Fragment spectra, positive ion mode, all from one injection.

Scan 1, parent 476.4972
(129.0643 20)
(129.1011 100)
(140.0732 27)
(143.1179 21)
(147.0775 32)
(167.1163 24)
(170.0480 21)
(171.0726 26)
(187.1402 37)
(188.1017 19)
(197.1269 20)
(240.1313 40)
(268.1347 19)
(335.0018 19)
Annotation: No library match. Formula: undetermined. Low-mass fragments fit 143.1179 C7H15N2O+. Retention 172 s.

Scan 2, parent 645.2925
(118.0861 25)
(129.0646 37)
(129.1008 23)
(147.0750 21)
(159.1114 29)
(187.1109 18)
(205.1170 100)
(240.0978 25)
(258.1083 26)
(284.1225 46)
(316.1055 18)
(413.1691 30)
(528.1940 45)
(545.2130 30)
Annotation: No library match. Formula: undetermined. Low-mass fragments fit 147.0750 C5H11N2O3+, 129.0646 C5H9N2O2+, 118.0861 C5H12NO2+. Retention 196 s.

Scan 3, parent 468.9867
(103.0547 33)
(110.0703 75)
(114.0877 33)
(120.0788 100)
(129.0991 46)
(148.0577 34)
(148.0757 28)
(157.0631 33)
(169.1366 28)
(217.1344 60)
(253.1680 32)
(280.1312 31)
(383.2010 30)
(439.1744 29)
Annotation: Tentative composition C17H19Br2N4O2+. Much of the strong signal is not assigned to this ion. Retention 211 s.

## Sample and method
Organism or sample type: Mus musculus
MS platform: maXis
Study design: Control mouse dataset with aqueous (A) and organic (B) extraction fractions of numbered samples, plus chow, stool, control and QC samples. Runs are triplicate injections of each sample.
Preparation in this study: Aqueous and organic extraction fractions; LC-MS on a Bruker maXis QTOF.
Extract: aqueous
Study: Mouse dataset
Keywords: Mouse
